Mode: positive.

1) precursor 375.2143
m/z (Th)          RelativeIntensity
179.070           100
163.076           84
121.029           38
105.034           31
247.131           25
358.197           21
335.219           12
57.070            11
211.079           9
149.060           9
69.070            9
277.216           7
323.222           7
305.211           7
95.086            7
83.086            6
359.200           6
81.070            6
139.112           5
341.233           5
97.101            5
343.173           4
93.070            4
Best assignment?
Fragments with one fitting formula: 95.086 C7H11+, 83.086 C6H11+, 81.070 C6H9+, 69.070 C5H9+, 57.070 C4H9+. Ranked ion formulas (unconfirmed): C20H32NaO5+, score 0.09. Eluted at 222 s.

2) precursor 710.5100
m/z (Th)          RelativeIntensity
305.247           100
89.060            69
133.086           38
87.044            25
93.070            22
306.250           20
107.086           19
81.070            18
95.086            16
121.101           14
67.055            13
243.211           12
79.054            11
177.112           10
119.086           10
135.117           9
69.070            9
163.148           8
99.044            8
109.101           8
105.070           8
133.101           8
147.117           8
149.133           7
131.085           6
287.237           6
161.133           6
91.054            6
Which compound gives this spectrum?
Fragments with one fitting formula: 163.148 C12H19+, 161.133 C12H17+, 149.133 C11H17+, 147.117 C11H15+, 135.117 C10H15+, 131.085 C10H11+, 121.101 C9H13+, 119.086 C9H11+, 109.101 C8H13+, 107.086 C8H11+, 105.070 C8H9+, 95.086 C7H11+, 93.070 C7H9+, 91.054 C7H7+, 89.060 C4H9O2+, 87.044 C4H7O2+, 81.070 C6H9+, 79.054 C6H7+, 69.070 C5H9+, 67.055 C5H7+. Eluted at 248 s.

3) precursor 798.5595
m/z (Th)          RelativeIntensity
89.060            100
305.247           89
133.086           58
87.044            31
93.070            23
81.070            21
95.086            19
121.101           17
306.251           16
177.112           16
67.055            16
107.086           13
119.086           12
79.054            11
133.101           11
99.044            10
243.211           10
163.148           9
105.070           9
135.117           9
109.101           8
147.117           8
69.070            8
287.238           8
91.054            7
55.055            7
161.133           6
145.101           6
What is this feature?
Fragments with one fitting formula: 163.148 C12H19+, 161.133 C12H17+, 147.117 C11H15+, 145.101 C11H13+, 135.117 C10H15+, 121.101 C9H13+, 119.086 C9H11+, 109.101 C8H13+, 107.086 C8H11+, 105.070 C8H9+, 95.086 C7H11+, 93.070 C7H9+, 91.054 C7H7+, 89.060 C4H9O2+, 87.044 C4H7O2+, 81.070 C6H9+, 79.054 C6H7+, 69.070 C5H9+, 67.055 C5H7+, 55.055 C4H7+. Eluted at 247 s.

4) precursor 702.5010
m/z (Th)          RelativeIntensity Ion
227.201           100               C14H27O2+
89.060            25                C4H9O2+
133.086           14
228.204           12
Which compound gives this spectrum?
[M+NH4]+ of C34H68O13; probably CCCCCCCCCCCC(=O)OCCOCCOCCOCCOCCOCCOCCOCCOCCOCCOCCO or a near isomer. Likely class: Fatty Acyls. (p = 0.75). Eluted at 262 s.
Ranked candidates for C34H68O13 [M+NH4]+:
- CCCCCCCCCCCC(=O)OCCOCCOCCOCCOCCOCCOCCOCCOCCOCCOCCO 0.75
- something else 0.25

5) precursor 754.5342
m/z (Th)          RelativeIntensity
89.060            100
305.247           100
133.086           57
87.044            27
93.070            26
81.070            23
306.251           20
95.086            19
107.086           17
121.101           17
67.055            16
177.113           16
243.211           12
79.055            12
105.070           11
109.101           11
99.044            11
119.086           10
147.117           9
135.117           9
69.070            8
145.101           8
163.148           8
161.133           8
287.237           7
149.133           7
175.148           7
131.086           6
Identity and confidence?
Fragments with one fitting formula: 163.148 C12H19+, 161.133 C12H17+, 149.133 C11H17+, 147.117 C11H15+, 145.101 C11H13+, 135.117 C10H15+, 131.086 C10H11+, 121.101 C9H13+, 119.086 C9H11+, 109.101 C8H13+, 107.086 C8H11+, 105.070 C8H9+, 95.086 C7H11+, 93.070 C7H9+, 89.060 C4H9O2+, 87.044 C4H7O2+, 81.070 C6H9+, 79.055 C6H7+, 69.070 C5H9+, 67.055 C5H7+. Eluted at 249 s.

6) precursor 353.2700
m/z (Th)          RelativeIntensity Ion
261.221           100               C18H29O+
81.070            84                C6H9+
95.086            81                C7H11+
93.070            69                C7H9+
121.101           61                C9H13+
67.055            57                C5H7+
107.086           54                C8H11+
135.117           48                C10H15+
243.211           43                C18H27+
109.101           43                C8H13+
149.133           37                C11H17+
79.054            35                C6H7+
131.086           33                C10H11+
100.112           33
145.101           29                C11H13+
154.123           28
294.242           28
119.086           28                C9H11+
173.133           28                C13H17+
163.148           27                C12H19+
105.070           27                C8H9+
133.101           26
159.117           25                C12H15+
161.133           24                C12H17+
147.117           22                C11H15+
91.054            21                C7H7+
117.070           21                C9H9+
71.086            21                C5H11+
Which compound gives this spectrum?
A weak lead: MG 18:3, C21H36O4, [M+H]+. (p = 0.56). Eluted at 223 s.

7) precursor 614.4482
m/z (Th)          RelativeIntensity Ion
227.201           100               C14H27O2+
89.060            16                C4H9O2+
228.204           13
133.086           9
Best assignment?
Tentatively CCCCCCCCCCCC(=O)OCCOCCOCCOCCOCCOCCOCCOCCOCCO or a related isomer (C30H60O11, [M+NH4]+). Likely class: Fatty Acyls. (p = 0.62). Eluted at 264 s.
Ranked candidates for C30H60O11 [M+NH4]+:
- CCCCCCCCCCCC(=O)OCCOCCOCCOCCOCCOCCOCCOCCOCCO 0.62
- something else 0.38

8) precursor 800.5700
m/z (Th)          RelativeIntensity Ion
281.247           100               C18H33O2+
89.060            43                C4H9O2+
133.086           23
282.251           17
184.074           16                C9H12O4+•
95.086            6                 C7H11+
87.044            6                 C4H7O2+
81.070            6                 C6H9+
69.070            5                 C5H9+
177.112           5                 C8H17O4+
121.101           5                 C9H13+
83.086            5                 C6H11+
73.029            4                 C3H5O2+
Best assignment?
Likely formula C40H78O14 ([M+NH4]+, ion C40H82NO14+). Likely class: Fatty Acyls. (p = 0.87). Eluted at 294 s.
Ranked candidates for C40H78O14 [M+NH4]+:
- CCCCCCC=CCCCCCCCC(=O)OCCOCCOCCOCCOCCOCCOCCOCCOCCOCCOCCOCCO (in silico) 0.13
- CCCCCCC(O)CC=CCCCCCCCC(=O)OCCOCCOCCOCCOCCOCCOCCOCCOCCOCCOCCO (in silico) 0.04
- something else 0.83

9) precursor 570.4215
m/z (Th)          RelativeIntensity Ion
227.201           100               C14H27O2+
228.204           14
89.060            14                C4H9O2+
133.086           8
Which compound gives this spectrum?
[M+NH4]+ of C28H56O10; probably CCCCCCCCCCCC(=O)OCCOCCOCCOCCOCCOCCOCCOCCO or a near isomer. Likely class: Fatty Acyls. (p = 0.76). Eluted at 264 s.
Ranked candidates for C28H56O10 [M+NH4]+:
- CCCCCCCCCCCC(=O)OCCOCCOCCOCCOCCOCCOCCOCCO 0.76
- something else 0.24

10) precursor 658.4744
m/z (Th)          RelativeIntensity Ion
227.201           100               C14H27O2+
89.060            20                C4H9O2+
228.204           14
133.086           11
Annotation?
Tentatively CCCCCCCCCCCC(=O)OCCOCCOCCOCCOCCOCCOCCOCCOCCOCCO or a related isomer (C32H64O12, [M+NH4]+). Likely class: Fatty Acyls. (p = 0.69). Eluted at 263 s.
Ranked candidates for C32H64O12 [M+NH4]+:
- CCCCCCCCCCCC(=O)OCCOCCOCCOCCOCCOCCOCCOCCOCCOCCO 0.69
- something else 0.31

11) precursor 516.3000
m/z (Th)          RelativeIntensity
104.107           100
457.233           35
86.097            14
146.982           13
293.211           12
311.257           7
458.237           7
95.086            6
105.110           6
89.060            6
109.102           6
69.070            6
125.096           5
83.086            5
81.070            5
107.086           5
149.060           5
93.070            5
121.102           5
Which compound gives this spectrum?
Fragments with one fitting formula: 109.102 C8H13+, 104.107 C5H14NO+, 95.086 C7H11+, 89.060 C4H9O2+, 86.097 C5H12N+, 69.070 C5H9+. Eluted at 229 s.

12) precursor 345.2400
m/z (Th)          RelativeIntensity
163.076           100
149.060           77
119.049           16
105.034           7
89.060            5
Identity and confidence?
Ranked ion formulas (unconfirmed): C20H34NaO3+, score 0.54; C17H33N2O5+, score 0.29. The first would be C20H34O3 as [M+Na]+. Under C20H34NaO3+: assigned ions: 163.076 C10H11O2+, 149.060 C9H9O2+, 119.049 C8H7O+, 105.034 C7H5O+. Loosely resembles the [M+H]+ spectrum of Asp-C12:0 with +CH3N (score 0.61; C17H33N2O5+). Eluted at 242 s.

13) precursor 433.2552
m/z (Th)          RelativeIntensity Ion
433.256           100               C23H38NaO6+ (precursor)
89.060            14
133.086           8
95.086            6                 C7H11+
119.086           5                 C9H11+
81.070            5                 C6H9+
109.101           4                 C8H13+
253.105           3                 C11H18NaO5+
69.070            3                 C5H9+
93.070            3                 C7H9+
67.055            3                 C5H7+
149.059           3                 C9H9O2+
197.190           2                 C13H25O+
177.112           2
121.101           2                 C9H13+
97.101            2                 C7H13+
135.081           2                 C9H11O+
71.050            2                 C4H7O+
55.055            2                 C4H7+
107.086           2                 C8H11+
83.086            2                 C6H11+
57.070            2                 C4H9+
71.086            2                 C5H11+
135.117           2                 C10H15+
369.195           2
85.065            2                 C5H9O+
297.203           2                 C15H30NaO4+
257.174           2                 C14H25O4+
Best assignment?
Tentative composition C23H38NaO6+. Another ion of the same compound would help confirm this. (p = 0.83). Eluted at 226 s.

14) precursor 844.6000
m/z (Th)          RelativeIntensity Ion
281.247           100               C18H33O2+
89.060            48                C4H9O2+
133.086           28
282.251           18
184.073           12                C9H12O4+•
95.086            8                 C7H11+
87.044            8                 C4H7O2+
177.112           7                 C8H17O4+
69.070            6                 C5H9+
81.070            5                 C6H9+
83.086            5                 C6H11+
109.101           5                 C8H13+
99.044            4                 C5H7O2+
73.029            4                 C3H5O2+
Identity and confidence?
Tentative composition C42H86NO15+. (p = 0.69). Eluted at 293 s.
Ranked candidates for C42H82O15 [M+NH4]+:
- CCCCCCC=CCCCCCCCC(=O)OCCOCCOCCOCCOCCOCCOCCOCCOCCOCCOCCOCCOCCO (in silico) 0.13
- something else 0.87

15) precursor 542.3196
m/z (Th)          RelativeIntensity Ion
104.107           100               C5H14NO+
199.169           36                C12H23O2+
483.248           27                C23H41NaO7P+
86.097            16                C5H12N+
89.060            16
146.982           15                C2H5NaO4P+
133.086           10
542.321           7                 C26H50NNaO7P+ (precursor)
484.252           7
200.173           4
95.086            4                 C7H11+
81.070            4                 C6H9+
Annotation?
Likely formula C26H50NO7P ([M+Na]+, ion C26H50NNaO7P+). Likely class: Glycerophospholipids. (p = 0.90). Eluted at 237 s.

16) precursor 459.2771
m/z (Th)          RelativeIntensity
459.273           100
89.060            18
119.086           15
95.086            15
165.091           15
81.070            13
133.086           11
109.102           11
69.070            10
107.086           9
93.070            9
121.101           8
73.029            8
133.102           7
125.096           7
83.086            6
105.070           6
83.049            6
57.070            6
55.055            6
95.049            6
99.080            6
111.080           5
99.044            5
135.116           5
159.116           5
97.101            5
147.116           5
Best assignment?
Fragments with one fitting formula: 159.116 C12H15+, 147.116 C11H15+, 135.116 C10H15+, 121.101 C9H13+, 119.086 C9H11+, 109.102 C8H13+, 107.086 C8H11+, 105.070 C8H9+, 97.101 C7H13+, 95.086 C7H11+, 93.070 C7H9+, 89.060 C4H9O2+, 83.086 C6H11+, 81.070 C6H9+, 73.029 C3H5O2+, 69.070 C5H9+, 57.070 C4H9+, 55.055 C4H7+. Ranked ion formulas (unconfirmed): C24H43O6S+, score 0.26. Eluted at 228 s.

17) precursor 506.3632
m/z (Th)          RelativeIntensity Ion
104.107           100               C5H14NO+
149.060           15                C9H9O2+
86.097            13                C5H12N+
184.074           13                C5H15NO4P+
89.060            12
506.360           9                 C26H53NO6P+ (precursor)
125.000           8                 C2H6O4P+
95.086            8                 C7H11+
109.101           7                 C8H13+
81.070            7                 C6H9+
69.070            6                 C5H9+
105.110           5
107.085           5                 C8H11+
57.070            5                 C4H9+
133.086           4
135.117           4                 C10H15+
67.055            4                 C5H7+
125.096           4                 C8H13O+
121.101           4                 C9H13+
Best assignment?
Probably LPC O-18:2, C26H52NO6P, as [M+H]+. (p = 0.73). Eluted at 242 s.

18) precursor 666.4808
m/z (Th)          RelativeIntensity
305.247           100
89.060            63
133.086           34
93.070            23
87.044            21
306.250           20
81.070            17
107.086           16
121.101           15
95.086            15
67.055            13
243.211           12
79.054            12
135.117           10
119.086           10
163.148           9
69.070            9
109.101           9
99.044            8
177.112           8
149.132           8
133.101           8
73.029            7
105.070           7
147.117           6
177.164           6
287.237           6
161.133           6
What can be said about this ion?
Fragments with one fitting formula: 163.148 C12H19+, 161.133 C12H17+, 149.132 C11H17+, 147.117 C11H15+, 135.117 C10H15+, 121.101 C9H13+, 119.086 C9H11+, 109.101 C8H13+, 107.086 C8H11+, 105.070 C8H9+, 95.086 C7H11+, 93.070 C7H9+, 89.060 C4H9O2+, 87.044 C4H7O2+, 81.070 C6H9+, 79.054 C6H7+, 73.029 C3H5O2+, 69.070 C5H9+, 67.055 C5H7+. Ranked ion formulas (unconfirmed): C34H68NO11+, score 0.17. Eluted at 248 s.

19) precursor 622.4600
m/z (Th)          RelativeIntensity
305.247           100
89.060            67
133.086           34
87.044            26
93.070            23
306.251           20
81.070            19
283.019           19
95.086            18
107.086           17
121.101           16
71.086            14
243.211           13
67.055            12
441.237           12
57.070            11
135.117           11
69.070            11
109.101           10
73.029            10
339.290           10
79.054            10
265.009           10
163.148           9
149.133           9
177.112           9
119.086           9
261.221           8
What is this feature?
Fragments with one fitting formula: 163.148 C12H19+, 149.133 C11H17+, 135.117 C10H15+, 121.101 C9H13+, 119.086 C9H11+, 109.101 C8H13+, 107.086 C8H11+, 95.086 C7H11+, 93.070 C7H9+, 89.060 C4H9O2+, 87.044 C4H7O2+, 81.070 C6H9+, 79.054 C6H7+, 73.029 C3H5O2+, 71.086 C5H11+, 69.070 C5H9+, 67.055 C5H7+, 57.070 C4H9+. Eluted at 249 s.

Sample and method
Source: Homo sapiens
Acquired on: Q Exactive
Sample: method: C18 reverse phase, positive ESI, Q Exactive; extract: ethanol-water (9:1); time: day 6; material: feces
MassIVE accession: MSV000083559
